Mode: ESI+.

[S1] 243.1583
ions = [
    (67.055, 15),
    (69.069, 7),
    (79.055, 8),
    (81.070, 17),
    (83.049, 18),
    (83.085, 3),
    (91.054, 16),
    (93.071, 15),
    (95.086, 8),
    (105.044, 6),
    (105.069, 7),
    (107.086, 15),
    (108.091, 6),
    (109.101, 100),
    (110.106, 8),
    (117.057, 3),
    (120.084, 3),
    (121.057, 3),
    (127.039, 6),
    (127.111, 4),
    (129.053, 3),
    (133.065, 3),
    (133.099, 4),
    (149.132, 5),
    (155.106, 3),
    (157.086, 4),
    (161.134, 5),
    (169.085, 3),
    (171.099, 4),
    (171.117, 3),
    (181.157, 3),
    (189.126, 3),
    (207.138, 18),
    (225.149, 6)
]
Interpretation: C13H23O4+; most likely C13H22O4 as [M+H]+. No structure assigned. Elutes at 4.7 min.
Annotated peaks: m/z 67.055 C5H7+; m/z 69.069 C5H9+; m/z 79.055 C6H7+; m/z 81.070 C6H9+; m/z 83.049 C5H7O+; m/z 91.054 C7H7+; m/z 93.071 C7H9+; m/z 95.086 C7H11+; m/z 105.069 C8H9+; m/z 107.086 C8H11+; m/z 109.101 C8H13+; m/z 127.039 C6H7O3+; m/z 149.132 C11H17+ loss of C2H6O4; m/z 207.138 C13H19O2+ loss of 2 H2O; m/z 225.149 C13H21O3+ loss of H2O

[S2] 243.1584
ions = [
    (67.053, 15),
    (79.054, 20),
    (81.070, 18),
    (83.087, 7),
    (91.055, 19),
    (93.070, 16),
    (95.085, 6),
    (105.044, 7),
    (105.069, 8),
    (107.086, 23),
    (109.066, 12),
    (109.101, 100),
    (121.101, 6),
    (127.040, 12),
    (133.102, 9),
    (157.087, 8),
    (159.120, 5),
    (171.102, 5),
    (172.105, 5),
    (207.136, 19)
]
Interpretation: Tentative composition C13H23O4+. This ion alone may not settle the call. Elutes at 4.8 min.
Annotated peaks: m/z 79.054 C6H7+; m/z 81.070 C6H9+; m/z 91.055 C7H7+; m/z 93.070 C7H9+; m/z 95.085 C7H11+; m/z 105.069 C8H9+; m/z 107.086 C8H11+; m/z 109.101 C8H13+; m/z 121.101 C9H13+; m/z 127.040 C6H7O3+; m/z 171.102 C9H15O3+ loss of C4H8O

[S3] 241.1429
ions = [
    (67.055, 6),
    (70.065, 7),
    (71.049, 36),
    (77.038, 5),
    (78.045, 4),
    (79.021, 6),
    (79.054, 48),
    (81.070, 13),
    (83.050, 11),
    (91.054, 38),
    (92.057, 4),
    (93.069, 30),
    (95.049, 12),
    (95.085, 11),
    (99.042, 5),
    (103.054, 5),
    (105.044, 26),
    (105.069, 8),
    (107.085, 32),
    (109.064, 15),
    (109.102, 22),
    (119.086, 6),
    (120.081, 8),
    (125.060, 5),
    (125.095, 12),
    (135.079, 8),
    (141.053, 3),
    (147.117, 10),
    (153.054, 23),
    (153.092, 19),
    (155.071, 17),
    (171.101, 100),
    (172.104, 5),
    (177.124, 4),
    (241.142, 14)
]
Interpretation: Precursor loses C5H8O4 to 109.102, C6H10O4 to 95.085. Fragments with one fitting formula: 155.071 C8H11O3+, 153.054 C8H9O3+, 147.117 C11H15+, 120.081 C8H10N+, 119.086 C9H11+, 109.102 C8H13+, 107.085 C8H11+, 105.044 C6H5N2+, 95.085 C7H11+, 95.049 C6H7O+, 93.069 C7H9+, 91.054 C7H7+, 83.050 C5H7O+, 81.070 C6H9+, 79.054 C6H7+, 71.049 C4H7O+, 70.065 C4H8N+, 67.055 C5H7+. Possible markers: 91.054 (benzyl or tropylium). No formula scored well. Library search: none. Elutes at 4.8 min.

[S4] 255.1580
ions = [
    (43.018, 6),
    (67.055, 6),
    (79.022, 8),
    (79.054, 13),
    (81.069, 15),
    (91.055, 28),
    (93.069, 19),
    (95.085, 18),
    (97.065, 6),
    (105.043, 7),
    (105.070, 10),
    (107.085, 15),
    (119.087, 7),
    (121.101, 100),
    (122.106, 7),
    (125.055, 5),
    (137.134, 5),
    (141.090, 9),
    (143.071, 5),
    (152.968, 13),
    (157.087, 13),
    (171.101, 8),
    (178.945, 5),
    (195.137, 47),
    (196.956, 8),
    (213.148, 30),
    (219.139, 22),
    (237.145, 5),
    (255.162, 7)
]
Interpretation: C14H23O4+; most likely C14H22O4 as [M+H]+. No structure assigned. Elutes at 4.8 min.
Annotated peaks: m/z 43.018 C2H3O+; m/z 67.055 C5H7+; m/z 79.054 C6H7+; m/z 81.069 C6H9+; m/z 91.055 C7H7+; m/z 93.069 C7H9+; m/z 95.085 C7H11+; m/z 97.065 C6H9O+; m/z 105.070 C8H9+; m/z 107.085 C8H11+; m/z 121.101 C9H13+; m/z 143.071 C7H11O3+; m/z 157.087 C8H13O3+ loss of C6H10O; m/z 171.101 C9H15O3+ loss of C5H8O; m/z 195.137 C12H19O2+ loss of C2H4O2; m/z 213.148 C12H21O3+ loss of C2H2O; m/z 255.162 C14H23O4+ precursor

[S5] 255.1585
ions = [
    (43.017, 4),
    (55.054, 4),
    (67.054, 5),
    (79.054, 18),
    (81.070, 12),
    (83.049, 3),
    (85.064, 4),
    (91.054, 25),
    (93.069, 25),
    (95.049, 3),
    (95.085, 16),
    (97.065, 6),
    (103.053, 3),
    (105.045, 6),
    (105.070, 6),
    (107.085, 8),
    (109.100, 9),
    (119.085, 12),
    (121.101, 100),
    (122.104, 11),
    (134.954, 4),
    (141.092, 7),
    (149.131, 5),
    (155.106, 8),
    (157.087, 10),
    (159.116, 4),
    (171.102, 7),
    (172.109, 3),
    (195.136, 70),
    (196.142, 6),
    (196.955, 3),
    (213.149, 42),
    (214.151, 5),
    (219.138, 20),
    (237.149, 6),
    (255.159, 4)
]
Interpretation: C14H23O4+; most likely C14H22O4 as [M+H]+. No structure assigned. Elutes at 4.8 min.
Annotated peaks: m/z 67.054 C5H7+; m/z 79.054 C6H7+; m/z 81.070 C6H9+; m/z 85.064 C5H9O+; m/z 91.054 C7H7+; m/z 93.069 C7H9+; m/z 95.085 C7H11+; m/z 97.065 C6H9O+; m/z 105.070 C8H9+; m/z 107.085 C8H11+; m/z 109.100 C8H13+; m/z 119.085 C9H11+; m/z 121.101 C9H13+; m/z 141.092 C8H13O2+; m/z 155.106 C9H15O2+; m/z 157.087 C8H13O3+ loss of C6H10O; m/z 159.116 C12H15+ loss of C2H8O4; m/z 171.102 C9H15O3+ loss of C5H8O; m/z 213.149 C12H21O3+ loss of C2H2O; m/z 219.138 C14H19O2+ loss of 2 H2O; m/z 237.149 C14H21O3+ loss of H2O; m/z 255.159 C14H23O4+ precursor

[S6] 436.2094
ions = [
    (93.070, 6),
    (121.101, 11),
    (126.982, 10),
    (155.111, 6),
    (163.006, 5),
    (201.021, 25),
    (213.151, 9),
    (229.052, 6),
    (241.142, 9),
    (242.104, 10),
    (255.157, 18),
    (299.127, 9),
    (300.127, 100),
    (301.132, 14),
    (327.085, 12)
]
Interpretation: Fragments with one fitting formula: 121.101 C9H13+, 93.070 C7H9+. No formula scored well. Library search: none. Elutes at 4.8 min.

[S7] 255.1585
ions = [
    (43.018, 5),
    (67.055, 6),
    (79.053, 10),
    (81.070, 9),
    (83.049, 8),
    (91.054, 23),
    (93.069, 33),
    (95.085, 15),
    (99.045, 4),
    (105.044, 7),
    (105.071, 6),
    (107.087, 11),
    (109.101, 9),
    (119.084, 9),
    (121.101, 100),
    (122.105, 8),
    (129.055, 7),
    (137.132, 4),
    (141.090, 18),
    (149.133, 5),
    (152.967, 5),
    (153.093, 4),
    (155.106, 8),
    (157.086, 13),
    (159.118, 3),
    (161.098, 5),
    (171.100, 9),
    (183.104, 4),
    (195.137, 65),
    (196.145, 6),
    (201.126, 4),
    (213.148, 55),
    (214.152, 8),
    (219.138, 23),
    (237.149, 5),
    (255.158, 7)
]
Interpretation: C14H23O4+; most likely C14H22O4 as [M+H]+. No structure assigned. Elutes at 4.8 min.
Annotated peaks: m/z 43.018 C2H3O+; m/z 67.055 C5H7+; m/z 79.053 C6H7+; m/z 81.070 C6H9+; m/z 83.049 C5H7O+; m/z 91.054 C7H7+; m/z 93.069 C7H9+; m/z 95.085 C7H11+; m/z 99.045 C5H7O2+; m/z 107.087 C8H11+; m/z 109.101 C8H13+; m/z 121.101 C9H13+; m/z 129.055 C6H9O3+; m/z 149.133 C11H17+; m/z 155.106 C9H15O2+; m/z 157.086 C8H13O3+ loss of C6H10O; m/z 195.137 C12H19O2+ loss of C2H4O2; m/z 213.148 C12H21O3+ loss of C2H2O; m/z 219.138 C14H19O2+ loss of 2 H2O; m/z 237.149 C14H21O3+ loss of H2O; m/z 255.158 C14H23O4+ precursor

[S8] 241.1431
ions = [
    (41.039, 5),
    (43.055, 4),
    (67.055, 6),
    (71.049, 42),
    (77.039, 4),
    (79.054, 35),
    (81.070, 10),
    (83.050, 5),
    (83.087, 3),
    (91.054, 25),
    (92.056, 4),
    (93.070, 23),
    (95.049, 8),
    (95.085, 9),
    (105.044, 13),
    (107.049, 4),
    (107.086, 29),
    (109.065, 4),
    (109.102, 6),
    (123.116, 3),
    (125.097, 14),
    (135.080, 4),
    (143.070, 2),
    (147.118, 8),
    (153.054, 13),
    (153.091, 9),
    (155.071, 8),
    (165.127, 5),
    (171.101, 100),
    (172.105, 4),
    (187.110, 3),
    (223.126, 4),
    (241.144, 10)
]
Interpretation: C13H21O4+; most likely C13H20O4 as [M+H]+. No structure assigned. Elutes at 4.9 min.
Annotated peaks: m/z 41.039 C3H5+; m/z 67.055 C5H7+; m/z 71.049 C4H7O+; m/z 79.054 C6H7+; m/z 81.070 C6H9+; m/z 83.050 C5H7O+; m/z 91.054 C7H7+; m/z 93.070 C7H9+; m/z 95.049 C6H7O+; m/z 95.085 C7H11+; m/z 107.086 C8H11+; m/z 109.102 C8H13+; m/z 135.080 C9H11O+; m/z 147.118 C11H15+ loss of C2H6O4; m/z 153.054 C8H9O3+ loss of C5H12O; m/z 153.091 C9H13O2+ loss of C4H8O2; m/z 155.071 C8H11O3+ loss of C5H10O; m/z 165.127 C11H17O+ loss of C2H4O3; m/z 171.101 C9H15O3+ loss of C4H6O; m/z 241.144 C13H21O4+ precursor

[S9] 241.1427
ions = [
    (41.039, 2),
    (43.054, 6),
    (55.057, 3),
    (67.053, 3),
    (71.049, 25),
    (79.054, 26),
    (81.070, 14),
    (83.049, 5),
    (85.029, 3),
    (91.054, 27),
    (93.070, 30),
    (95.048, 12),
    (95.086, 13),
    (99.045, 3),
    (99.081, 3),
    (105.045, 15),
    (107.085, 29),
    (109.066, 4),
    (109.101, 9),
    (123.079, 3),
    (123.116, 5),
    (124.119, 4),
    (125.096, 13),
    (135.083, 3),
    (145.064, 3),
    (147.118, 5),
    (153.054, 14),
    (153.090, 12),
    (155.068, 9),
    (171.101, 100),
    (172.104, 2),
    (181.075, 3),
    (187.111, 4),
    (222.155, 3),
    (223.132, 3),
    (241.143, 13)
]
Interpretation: C13H21O4+; most likely C13H20O4 as [M+H]+. No structure assigned. Elutes at 4.9 min.
Annotated peaks: m/z 43.054 C3H7+; m/z 71.049 C4H7O+; m/z 79.054 C6H7+; m/z 81.070 C6H9+; m/z 83.049 C5H7O+; m/z 91.054 C7H7+; m/z 93.070 C7H9+; m/z 95.048 C6H7O+; m/z 95.086 C7H11+; m/z 107.085 C8H11+; m/z 109.101 C8H13+; m/z 125.096 C8H13O+; m/z 153.054 C8H9O3+ loss of C5H12O; m/z 153.090 C9H13O2+ loss of C4H8O2; m/z 171.101 C9H15O3+ loss of C4H6O; m/z 241.143 C13H21O4+ precursor

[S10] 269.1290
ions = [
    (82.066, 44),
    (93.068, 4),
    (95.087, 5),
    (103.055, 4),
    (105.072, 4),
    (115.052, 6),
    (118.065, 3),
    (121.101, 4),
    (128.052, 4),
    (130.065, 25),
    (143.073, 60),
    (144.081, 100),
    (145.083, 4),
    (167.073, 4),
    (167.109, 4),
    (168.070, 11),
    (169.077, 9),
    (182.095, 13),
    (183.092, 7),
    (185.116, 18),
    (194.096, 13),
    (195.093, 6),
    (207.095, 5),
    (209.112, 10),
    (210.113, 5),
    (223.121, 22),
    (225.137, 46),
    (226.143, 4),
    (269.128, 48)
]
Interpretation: C16H17N2O2+; most likely C16H16N2O2 as [M+H]+. No structure assigned. Elutes at 5.0 min.
Annotated peaks: m/z 82.066 C5H8N+; m/z 121.101 C9H13+; m/z 130.065 C9H8N+; m/z 143.073 C10H9N+•; m/z 144.081 C10H10N+; m/z 169.077 C11H9N2+; m/z 183.092 C12H11N2+ loss of C4H6O2; m/z 194.096 C14H12N+ loss of C2H5NO2; m/z 269.128 C16H17N2O2+ precursor

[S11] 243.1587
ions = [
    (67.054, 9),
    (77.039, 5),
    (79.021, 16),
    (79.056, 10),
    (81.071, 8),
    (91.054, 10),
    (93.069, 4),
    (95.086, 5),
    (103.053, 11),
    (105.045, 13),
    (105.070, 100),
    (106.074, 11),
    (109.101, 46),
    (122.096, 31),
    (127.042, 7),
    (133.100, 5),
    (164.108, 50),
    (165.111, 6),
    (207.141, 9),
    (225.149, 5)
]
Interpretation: C13H23O4+; most likely C13H22O4 as [M+H]+. No structure assigned. A better scan would help confirm this. Elutes at 5.1 min.
Annotated peaks: m/z 67.054 C5H7+; m/z 77.039 C6H5+; m/z 91.054 C7H7+; m/z 93.069 C7H9+; m/z 95.086 C7H11+; m/z 105.070 C8H9+; m/z 109.101 C8H13+; m/z 225.149 C13H21O3+ loss of H2O

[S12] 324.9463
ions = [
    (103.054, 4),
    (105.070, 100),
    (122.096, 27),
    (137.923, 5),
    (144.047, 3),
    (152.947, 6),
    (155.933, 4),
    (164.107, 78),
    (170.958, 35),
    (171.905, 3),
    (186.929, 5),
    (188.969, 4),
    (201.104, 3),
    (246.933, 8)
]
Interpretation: Reads as inorganic or metal-containing ion. A better scan would help confirm this. Elutes at 5.1 min.

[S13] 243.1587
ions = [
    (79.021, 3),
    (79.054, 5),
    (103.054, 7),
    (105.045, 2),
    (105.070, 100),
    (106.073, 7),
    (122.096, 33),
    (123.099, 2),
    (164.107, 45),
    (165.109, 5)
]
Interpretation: C13H23O4+; most likely C13H22O4 as [M+H]+. No structure assigned. A better scan would help confirm this. Elutes at 5.1 min.
Annotated peaks: m/z 79.054 C6H7+; m/z 103.054 C8H7+; m/z 105.070 C8H9+

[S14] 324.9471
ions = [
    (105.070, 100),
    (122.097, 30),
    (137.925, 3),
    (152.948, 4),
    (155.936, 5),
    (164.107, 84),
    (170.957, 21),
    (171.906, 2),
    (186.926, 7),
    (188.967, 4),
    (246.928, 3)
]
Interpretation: Reads as inorganic or metal-containing ion. A better scan would help confirm this. Elutes at 5.1 min.

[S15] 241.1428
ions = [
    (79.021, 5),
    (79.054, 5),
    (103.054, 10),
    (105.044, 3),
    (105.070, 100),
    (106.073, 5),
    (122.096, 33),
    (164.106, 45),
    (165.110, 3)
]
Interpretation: Fragments with one fitting formula: 122.096 C8H12N+, 105.070 C8H9+. No formula scored well. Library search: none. Elutes at 5.2 min.

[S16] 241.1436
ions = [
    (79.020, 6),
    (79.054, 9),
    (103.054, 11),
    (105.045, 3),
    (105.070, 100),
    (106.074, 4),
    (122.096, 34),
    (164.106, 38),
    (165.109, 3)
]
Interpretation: Fragments with one fitting formula: 122.096 C8H12N+, 105.070 C8H9+, 79.054 C6H7+. Candidate ion formulas, none certain: C14H17N4+ (score 0.26, explains 81%). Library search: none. Elutes at 5.2 min.

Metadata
Organism or sample type: Streptomyces coelicolor
Mass spectrometer: ESI-qQTOF Impact II
Preparation in this study: Ethyl acetate extraction of 100 ml cultures, resuspended in DMSO; UPLC BEH C18 with water/acetonitrile gradient, Bruker Impact II qTOF, positive mode, data-dependent MS/MS.
Medium: A1 medium
Method: positive mode LC-MS/MS
Strain: M1146
Extract: ethyl acetate crude extract
Genotype: host without cluster
Project: Streptomyces sp. BRA-346 HeterologousExpression
Keywords: Marine Bacteria, Heterologous Expression, Epoxyketone peptides, Proteasome inhibitors, Metabolomics, NP3_MS_Workflow
